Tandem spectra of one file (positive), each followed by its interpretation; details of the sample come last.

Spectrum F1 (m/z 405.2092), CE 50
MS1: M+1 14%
70.0651;71 "C4H8N+"
74.0602;21 "C3H8NO+"
84.0443;100 "C4H6NO+"
84.0807;80 "C5H10N+"
102.0548;36 "C4H8NO2+"
116.0708;25 "C5H10NO2+"
129.1021;31 "C6H13N2O+"
130.0864;30 "C6H12NO2+"
140.0706;15 "C7H10NO2+"
147.1130;18 "C6H15N2O2+"
158.0934;16
175.1188;39 "C6H15N4O2+"
203.1027;17 "C8H15N2O4+"
405.2094;21 "C15H29N6O7+ precursor"
Best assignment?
Tentatively Glu-Thr-Arg, CC(O)C(NC(=O)C(N)CCC(=O)O)C(=O)NC(CCCN=C(N)N)C(=O)O or a related isomer (C15H28N6O7, [M+H]+). RT = 14.1 min

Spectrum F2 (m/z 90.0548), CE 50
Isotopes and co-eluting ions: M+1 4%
44.0494;100 "C2H6N+ (CH2O2 lost)"
72.0807;2
90.0551;4 "C3H8NO2+ precursor"
Identity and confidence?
Tentatively Alanine, CC(N)C(=O)O (C3H7NO2, [M+H]+). Class: Carboxylic acids and derivatives. RT = 14.0 min.
Candidates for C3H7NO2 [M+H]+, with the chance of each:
  Alanine, CC(N)C(=O)O: 0.51
  Sarcosine, CNCC(=O)O: 0.13
  other: 0.36

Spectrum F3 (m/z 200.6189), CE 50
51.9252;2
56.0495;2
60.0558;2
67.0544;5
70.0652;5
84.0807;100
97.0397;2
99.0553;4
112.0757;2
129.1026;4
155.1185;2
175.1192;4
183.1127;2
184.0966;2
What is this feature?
Unknown. The spectrum may be mixed. RT = 14.1 min

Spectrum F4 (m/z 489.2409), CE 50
70.0650;100 "C4H8N+"
82.0286;10 "C4H4NO+"
84.0807;17 "C5H10N+"
101.0711;33 "C4H9N2O+"
112.0873;29 "C5H10N3+"
113.0723;14
115.0870;30 "C5H11N2O+"
129.0661;25 "C5H9N2O2+"
211.1199;15 "C11H17NO3+•"
268.1403;13 "C11H18N5O3+"
285.1652;11 "C10H25N2O7+"
344.1578;21
360.2042;15
489.2409;31 "C18H33N8O8+ precursor"
Which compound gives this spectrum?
C18H33N8O8+; most likely C18H32N8O8 as [M+H]+. No structure assigned. RT = 14.1 min

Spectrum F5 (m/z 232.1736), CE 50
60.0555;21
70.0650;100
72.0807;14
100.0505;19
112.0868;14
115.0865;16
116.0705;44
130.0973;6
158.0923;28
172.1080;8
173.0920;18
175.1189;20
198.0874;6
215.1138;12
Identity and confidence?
C11H23N2O3+; most likely C11H22N2O3 as [M+H]+. No structure assigned. Class: Carboxylic acids and derivatives. What was isolated is the M+1 isotope of that ion. The spectrum may be mixed. RT = 14.0 min

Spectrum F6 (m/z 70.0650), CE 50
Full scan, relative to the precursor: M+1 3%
41.0385;1 "C3H5+ (CH3N lost)"
43.0541;1 "C3H7+ (HCN lost)"
68.0495;1
70.0650;100 "C4H8N+ precursor"
Best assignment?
Composition C4H8N+; not identified further. RT = 14.1 min

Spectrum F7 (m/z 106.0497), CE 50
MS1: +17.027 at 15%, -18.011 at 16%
42.0337;8 "C2H4N+ (CH2O2 + H2O lost)"
46.9067;6
60.0443;100 "C2H6NO+ (CH2O2 lost)"
66.0459;6
88.0395;6 "C3H6NO2+ (H2O lost)"
94.9240;6
Annotation?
[M+H]+ of C3H7NO3, probably SERINE, NC(CO)C(=O)O. RT = 14.0 min.
Candidates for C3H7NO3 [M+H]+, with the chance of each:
  SERINE, NC(CO)C(=O)O: 0.72
  other: 0.28

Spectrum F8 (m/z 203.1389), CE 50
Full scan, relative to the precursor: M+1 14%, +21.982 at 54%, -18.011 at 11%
61.1954;13
81.6112;12
84.0808;45 "C5H10N+ (C4H9NO3 lost)"
86.0963;100 "C5H12N+ (C4H7NO3 lost)"
132.1015;13 "C6H14NO2+ (C3H5NO lost)"
Annotation?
C9H19N2O3+; most likely C9H18N2O3 as [M+H]+. No structure assigned. RT = 14.0 min.
Candidates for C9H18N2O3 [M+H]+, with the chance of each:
  Ala-Leu, CC(C)CC(NC(=O)C(C)N)C(=O)O: 0.34
  Ala-Ile, CCC(C)C(NC(=O)C(C)N)C(=O)O: 0.06
  Leu-ala, CC(C)CC(N)C(=O)NC(C)C(=O)O: 0.05
  H-Beta-Ala-Leu-OH, CC(C)CC(NC(=O)CCN)C(=O)O: 0.04
  other: 0.51

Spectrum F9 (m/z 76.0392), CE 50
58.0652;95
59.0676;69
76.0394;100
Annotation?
Best ion formula, uncertain: C2H6NO2+. Much of the strong signal is not assigned to this ion. RT = 13.9 min

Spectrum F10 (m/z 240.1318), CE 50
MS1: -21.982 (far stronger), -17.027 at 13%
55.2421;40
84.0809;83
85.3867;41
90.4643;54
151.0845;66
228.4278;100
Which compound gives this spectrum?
Composition C9H19N3NaO3+; not identified further. Another ion of the same compound would help confirm this. Much of the strong signal is not assigned to this ion. RT = 14.0 min

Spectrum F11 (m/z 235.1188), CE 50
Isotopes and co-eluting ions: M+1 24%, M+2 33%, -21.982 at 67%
63.9922;10
70.0651;37 "C4H8N+ pyrrolinium (proline/pyrrolidine immonium)"
82.0524;14
83.0606;13 "C4H7N2+ (C7H8N2O2 lost)"
110.0714;100 "C5H8N3+ histidine immonium"
197.9903;11
235.1188;75 "C11H15N4O2+ precursor"
Annotation?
[M+H]+ of C11H14N4O2, probably Cyclo(his-pro), O=C1C(Cc2cnc[nH]2)N=C(O)C2CCCN12. RT = 14.0 min.
Candidates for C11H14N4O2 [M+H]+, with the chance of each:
  Cyclo(his-pro), O=C1C(Cc2cnc[nH]2)N=C(O)C2CCCN12: 0.84
  other: 0.16

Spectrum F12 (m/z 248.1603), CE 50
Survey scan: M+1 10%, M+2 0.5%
56.0494;12 "C3H6N+ (C7H16N2O4 lost)"
57.0334;2
74.0600;43 "C3H8NO+ (C7H14N2O3 lost)"
84.0445;4
84.0807;100 "C5H10N+ (C5H12N2O4 lost)"
85.0649;1
101.1073;3
129.1022;27 "C6H13N2O+ (C4H9NO3 lost)"
130.0862;29 "C6H12NO2+ (C4H10N2O2 lost)"
147.1128;21 "C6H15N2O2+ (C4H7NO2 lost)"
187.1076;2
213.1230;1
230.1510;2
248.1607;5 "C10H22N3O4+ precursor"
What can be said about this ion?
[M+H]+ of C10H21N3O4; probably Thr-Lys, CC(O)C(N)C(=O)NC(CCCCN)C(=O)O or a near isomer. RT = 14.1 min.
Candidates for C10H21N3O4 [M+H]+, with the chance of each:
  Thr-Lys, CC(O)C(N)C(=O)NC(CCCCN)C(=O)O: 0.73
  other: 0.27

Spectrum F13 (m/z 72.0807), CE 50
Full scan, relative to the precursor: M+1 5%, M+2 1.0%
44.0493;1
53.0385;3
55.0542;100 "C4H7+ (NH3 lost)"
56.0493;1
57.0572;15
72.0807;96 "C4H10N+ precursor"
Annotation?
Composition C4H10N+; not identified further. RT = 14.1 min

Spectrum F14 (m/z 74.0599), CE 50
44.7618;3
46.0650;7 "C2H8N+ (CO lost)"
47.3466;3
56.0494;87 "C3H6N+ (H2O lost)"
57.0334;38 "C3H5O+ (NH3 lost)"
63.8817;3
64.0519;3
64.9579;3
74.0600;100 "C3H8NO+ precursor"
Which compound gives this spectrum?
Composition C3H8NO+; not identified further. Possibly formed in the source. RT = 14.1 min

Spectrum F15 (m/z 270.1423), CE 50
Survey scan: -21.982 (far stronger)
70.0651;63 "C4H8N+"
84.0807;100 "C5H10N+ (C5H11N2NaO4 lost)"
86.0967;74 "C5H12N+ (C5H9N2NaO4 lost)"
110.0710;35 "C5H8N3+ (C5H13NaO4 lost)"
112.0760;69 "C6H10NO+ (C4H11N2NaO3 lost)"
141.1021;35 "C7H13N2O+ (C3H8NNaO3 lost)"
142.0471;62 "C4H9NNaO3+ (C6H12N2O lost)"
211.1438;30
225.1606;81
241.7367;28
255.2380;29
270.1441;37 "C10H21N3NaO4+ precursor"
Identity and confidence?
Best ion formula, uncertain: C10H21N3NaO4+. Class: Carboxylic acids and derivatives. RT = 14.0 min.
Candidates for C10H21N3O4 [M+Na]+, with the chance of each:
  Lysyl threonine, CC(O)C(NC(=O)C(N)CCCCN)C(=O)O: 0.14
  other: 0.86

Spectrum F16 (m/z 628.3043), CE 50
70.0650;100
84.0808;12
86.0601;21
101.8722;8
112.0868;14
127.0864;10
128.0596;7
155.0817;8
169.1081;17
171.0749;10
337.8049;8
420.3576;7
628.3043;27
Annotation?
Low-mass fragments fit 169.1081 C7H13N4O+, 155.0817 C7H11N2O2+, 127.0864 C6H11N2O+, 112.0868 C5H10N3+, 86.0601 C4H8NO+, 84.0808 C5H10N+, 70.0650 C4H8N+. RT = 14.1 min

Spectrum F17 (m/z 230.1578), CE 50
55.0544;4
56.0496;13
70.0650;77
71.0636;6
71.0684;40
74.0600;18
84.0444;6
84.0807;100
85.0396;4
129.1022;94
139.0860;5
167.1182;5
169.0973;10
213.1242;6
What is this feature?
Best ion formula, uncertain: C11H21N2O3+. What was isolated is the M+1 isotope of that ion. The spectrum may be mixed. RT = 14.1 min

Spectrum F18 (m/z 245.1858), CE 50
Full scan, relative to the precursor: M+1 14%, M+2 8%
55.0541;4
60.0555;9
70.0650;69 "C4H8N+ (C8H17NO3 lost)"
72.0807;26 "C4H10N+ (C8H15NO3 lost)"
84.0807;100 "C5H10N+ (C7H15NO3 lost)"
86.0968;13 "C5H12N+ (C7H13NO3 lost)"
87.0999;8
112.0868;5
129.1030;9 "C6H13N2O+ (C6H12O2 lost)"
130.0864;12 "C6H12NO2+ (C6H13NO lost)"
147.1131;13 "C6H15N2O2+ (C6H10O lost)"
175.1192;10
187.1084;6 "C8H15N2O3+ (C4H10 lost)"
229.1302;5
Which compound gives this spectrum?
Tentatively 6-amino-2-(hexanoylamino)hexanoic acid, CCCCCC(=O)NC(CCCCN)C(=O)O or a related isomer (C12H24N2O3, [M+H]+). RT = 14.1 min.
Candidates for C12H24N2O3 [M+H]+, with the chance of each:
  6-amino-2-(hexanoylamino)hexanoic acid, CCCCCC(=O)NC(CCCCN)C(=O)O: 0.07
  2-amino-6-(hexanoylamino)hexanoic acid, CCCCCC(=O)NCCCCC(N)C(=O)O: 0.03
  other: 0.90

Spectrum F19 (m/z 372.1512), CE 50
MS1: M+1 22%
60.0444;14 "C2H6NO+"
65.9154;5
70.0652;10 "C4H8N+"
83.0601;8 "C4H7N2+"
84.0441;7 "C4H6NO+"
84.0809;13 "C5H10N+"
98.0192;5
98.0604;7 "C5H8NO+"
110.0712;100 "C5H8N3+"
126.0557;10 "C6H8NO2+"
156.0764;50 "C6H10N3O2+"
189.0849;8
260.1600;5 "C11H22N3O4+ (C3N2O3 lost)"
306.8172;6
What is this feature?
Tentatively NC(CO)C(=O)NC(CCC(=O)O)C(=O)NC(Cc1cnc[nH]1)C(=O)O or a related isomer (C14H21N5O7, [M+H]+). RT = 14.1 min.
Candidates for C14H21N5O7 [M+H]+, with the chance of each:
  NC(CO)C(=O)NC(CCC(=O)O)C(=O)NC(Cc1cnc[nH]1)C(=O)O: 0.25
  other: 0.75

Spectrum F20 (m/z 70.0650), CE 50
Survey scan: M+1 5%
43.0542;1 "C3H7+ (HCN lost)"
68.0494;1
70.0651;100 "C4H8N+ precursor"
Best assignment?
Composition C4H8N+; not identified further. RT = 14.0 min

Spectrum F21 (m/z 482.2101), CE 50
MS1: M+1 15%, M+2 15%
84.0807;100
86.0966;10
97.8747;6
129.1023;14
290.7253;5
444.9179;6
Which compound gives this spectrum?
Low-mass fragments fit 129.1023 C6H13N2O+, 86.0966 C5H12N+, 84.0807 C5H10N+. Ranked ion formulas (unconfirmed): C26H32N3O4S+ 0.38. RT = 14.1 min

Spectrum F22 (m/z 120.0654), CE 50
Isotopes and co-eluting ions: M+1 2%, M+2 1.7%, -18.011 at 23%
42.0337;4
56.0494;67 "C3H6N+ (CH2O2 + H2O lost)"
57.0335;6 "C3H5O+ (CH5NO2 lost)"
74.0600;68 "C3H8NO+ (CH2O2 lost)"
77.0385;7
79.0540;3
84.0444;3
91.0541;11
93.0699;23
95.0487;4
102.0548;13 "C4H8NO2+ (H2O lost)"
103.0541;100
105.0441;2
118.0649;2
Annotation?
Composition C4H10NO3+; not identified further. RT = 14.1 min

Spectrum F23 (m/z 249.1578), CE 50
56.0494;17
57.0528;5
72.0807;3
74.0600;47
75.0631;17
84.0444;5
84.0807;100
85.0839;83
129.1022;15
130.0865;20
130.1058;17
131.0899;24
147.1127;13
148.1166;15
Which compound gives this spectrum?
Low-mass fragments fit 147.1127 C6H15N2O2+, 130.0865 C6H12NO2+, 129.1022 C6H13N2O+, 84.0807 C5H10N+, 84.0444 C4H6NO+, 74.0600 C3H8NO+, 56.0494 C3H6N+. The spectrum may be mixed. RT = 14.1 min

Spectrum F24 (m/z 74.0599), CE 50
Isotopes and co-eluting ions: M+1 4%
45.7484;3
46.0650;5 "C2H8N+ (CO lost)"
46.9199;3
56.0494;88 "C3H6N+ (H2O lost)"
57.0334;42 "C3H5O+ (NH3 lost)"
67.2044;3
74.0599;100 "C3H8NO+ precursor"
What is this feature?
Composition C3H8NO+; not identified further. Possibly formed in the source. RT = 14.0 min

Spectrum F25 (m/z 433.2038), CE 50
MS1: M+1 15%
53.0045;24
70.0652;100 "C4H8N+"
84.0445;91 "C4H6NO+"
84.0809;22 "C5H10N+"
102.0553;53 "C4H8NO2+"
116.0701;32 "C5H10NO2+"
178.7946;28
Annotation?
Tentatively glutamylglutamylarginine, NC(N)=NCCCC(NC(=O)C(CCC(=O)O)NC(=O)C(N)CCC(=O)O)C(=O)O or a related isomer (C16H28N6O8, [M+H]+). A better scan would help confirm this. RT = 14.0 min.
Candidates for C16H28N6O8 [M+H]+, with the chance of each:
  glutamylglutamylarginine, NC(N)=NCCCC(NC(=O)C(CCC(=O)O)NC(=O)C(N)CCC(=O)O)C(=O)O: 0.12
  other: 0.88

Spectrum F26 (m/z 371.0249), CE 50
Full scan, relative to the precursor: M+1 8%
70.0651;12 "C4H8N+"
84.0809;11 "C5H10N+"
88.0393;100 "C3H6NO2+"
186.0154;14 "C3H9NO6P+ (C3H8NO6P lost)"
246.1132;8
280.7103;8
Annotation?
Best ion formula, uncertain: C6H17N2O12P2+. RT = 14.1 min.
Candidates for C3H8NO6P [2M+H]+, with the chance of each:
  O-phosphoserine, NC(COP(=O)(O)O)C(=O)O: 0.30
  other: 0.70

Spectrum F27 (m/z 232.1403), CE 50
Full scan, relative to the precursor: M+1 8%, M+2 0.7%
60.0555;21
70.0650;100 "C4H8N+ (C4H10N4O3 lost)"
72.0807;15 "C4H10N+ (C4H8N4O3 lost)"
88.0756;5 "C4H10NO+ (C4H8N4O2 lost)"
100.0505;18 "C3H6N3O+ (C5H12N2O2 lost)"
112.0869;13 "C5H10N3+ (C3H8N2O3 lost)"
115.0865;14 "C5H11N2O+ (C3H7N3O2 lost)"
116.0706;41 "C5H10NO2+ (C3H8N4O lost)"
158.0925;25 "C6H12N3O2+ (C2H6N2O lost)"
172.1084;7 "C7H14N3O2+ (CH4N2O lost)"
173.0921;18 "C7H13N2O3+ (CH5N3 lost)"
175.1189;20 "C6H15N4O2+ (C2H3NO lost)"
215.1142;12 "C8H15N4O3+ (NH3 lost)"
232.1405;43 "C8H18N5O3+ precursor"
Best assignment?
Tentatively Gly-Arg, N=C(N)NCCCC(NC(=O)CN)C(=O)O or a related isomer (C8H17N5O3, [M+H]+). RT = 14.1 min.
Candidates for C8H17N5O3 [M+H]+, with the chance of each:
  Gly-Arg, N=C(N)NCCCC(NC(=O)CN)C(=O)O: 0.66
  Arginylglycine, N=C(N)NCCCC(N)C(=O)NCC(=O)O: 0.03
  other: 0.31

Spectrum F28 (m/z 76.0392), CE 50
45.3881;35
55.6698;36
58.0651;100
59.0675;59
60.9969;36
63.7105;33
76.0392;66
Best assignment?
Best ion formula, uncertain: C2H6NO2+. Much of the strong signal is not assigned to this ion. RT = 14.1 min

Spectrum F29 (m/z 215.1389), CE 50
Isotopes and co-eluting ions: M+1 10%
70.0651;100 "C4H8N+ (C6H11NO3 lost)"
72.0807;3
84.0808;1
116.0706;3
132.0656;1
187.1229;1
215.1389;2 "C10H19N2O3+ precursor"
Best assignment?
[M+H]+ of C10H18N2O3; probably H-Pro-Val-OH, CC(C)C(NC(=O)C1CCCN1)C(=O)O or a near isomer. Class: Carboxylic acids and derivatives. RT = 14.1 min.
Candidates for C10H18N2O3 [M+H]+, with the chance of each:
  H-Pro-Val-OH, CC(C)C(NC(=O)C1CCCN1)C(=O)O: 0.78
  other: 0.22

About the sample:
Source: Escherichia coli
Mass spectrometer: Thermo Orbitrap Exploris 240
Material: culture supernatant
Time: 2 h
Strain: clinical isolate
Dose: 4x MIC
Title: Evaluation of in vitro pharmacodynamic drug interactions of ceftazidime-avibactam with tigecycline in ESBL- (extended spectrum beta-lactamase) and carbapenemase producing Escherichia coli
